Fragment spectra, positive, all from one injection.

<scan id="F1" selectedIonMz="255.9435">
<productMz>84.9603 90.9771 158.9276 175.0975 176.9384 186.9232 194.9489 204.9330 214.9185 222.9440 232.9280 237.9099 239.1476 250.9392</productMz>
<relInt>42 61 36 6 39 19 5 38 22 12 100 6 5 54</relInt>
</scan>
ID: Reads as inorganic or metal-containing ion. RT 4.5 min.

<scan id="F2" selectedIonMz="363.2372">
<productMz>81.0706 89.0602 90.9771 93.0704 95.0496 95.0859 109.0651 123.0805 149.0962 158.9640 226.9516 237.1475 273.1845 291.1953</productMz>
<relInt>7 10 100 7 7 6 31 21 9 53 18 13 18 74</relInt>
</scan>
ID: Best ion formula, uncertain: C18H35O7+. This spectrum alone may not be enough to confirm it. Much of the strong signal is not assigned to this ion. RT 4.9 min.

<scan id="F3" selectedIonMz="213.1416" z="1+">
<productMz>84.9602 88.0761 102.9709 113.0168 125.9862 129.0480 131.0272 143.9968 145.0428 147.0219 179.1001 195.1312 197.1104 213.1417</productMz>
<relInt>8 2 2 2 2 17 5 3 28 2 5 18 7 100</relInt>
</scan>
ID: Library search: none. No formula scored well. Losses from the precursor: H2O to 195.1312. RT 5.2 min.

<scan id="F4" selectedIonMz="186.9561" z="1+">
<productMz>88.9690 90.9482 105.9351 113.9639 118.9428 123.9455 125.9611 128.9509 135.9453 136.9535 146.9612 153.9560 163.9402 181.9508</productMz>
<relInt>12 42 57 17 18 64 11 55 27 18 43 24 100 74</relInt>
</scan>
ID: Reads as inorganic or metal-containing ion. RT 5.3 min.

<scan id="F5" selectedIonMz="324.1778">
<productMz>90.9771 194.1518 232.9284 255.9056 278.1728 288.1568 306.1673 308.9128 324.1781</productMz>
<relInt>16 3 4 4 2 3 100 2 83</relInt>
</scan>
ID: Best ion formula, uncertain: C15H27NNaO5+. RT 5.3 min.
Peaks:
  324.1781 precursor
  306.1673 C15H25NNaO4+ (H2O lost)

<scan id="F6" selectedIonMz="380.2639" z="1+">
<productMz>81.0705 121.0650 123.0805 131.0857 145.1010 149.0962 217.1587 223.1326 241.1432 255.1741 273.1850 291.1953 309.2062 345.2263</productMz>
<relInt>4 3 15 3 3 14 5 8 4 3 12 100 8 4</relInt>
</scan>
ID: Likely formula C18H34O7 ([M+NH4]+, ion C18H38NO7+). RT 5.4 min.
Peaks:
  309.2062 C18H29O4+ (H9NO3 lost)
  291.1953 C18H27O3+ (H11NO4 lost)
  217.1587 C15H21O+
  149.0962 C10H13O+
  123.0805 C8H11O+

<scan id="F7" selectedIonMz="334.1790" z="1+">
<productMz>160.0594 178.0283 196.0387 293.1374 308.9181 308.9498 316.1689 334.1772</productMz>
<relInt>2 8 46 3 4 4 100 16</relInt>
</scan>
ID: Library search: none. Tentative formulas, best first: C14H28N3O4S+, score 0.84. If right, neutral C14H27N3O4S, [M+H]+. Under C14H28N3O4S+: peaks explained: 316.1689 C14H26N3O3S+, 196.0387 C4H10N3O4S+. Losses from the precursor: H2O to 316.1689. RT 5.5 min.

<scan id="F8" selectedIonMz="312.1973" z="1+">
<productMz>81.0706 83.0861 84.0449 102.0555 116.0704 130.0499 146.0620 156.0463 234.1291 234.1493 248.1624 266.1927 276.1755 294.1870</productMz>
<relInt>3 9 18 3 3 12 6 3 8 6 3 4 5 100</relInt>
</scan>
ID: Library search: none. No formula scored well. Losses from the precursor: H2O to 294.1870. RT 5.5 min.

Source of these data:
Instrument: Q Exactive
Material: standard N-geranyl-L-glutamic acid
Run type: standard
Method: Q Exactive, positive mode, top5 DDA
Data set: Pseudonitzschia Cell Extracts 191228
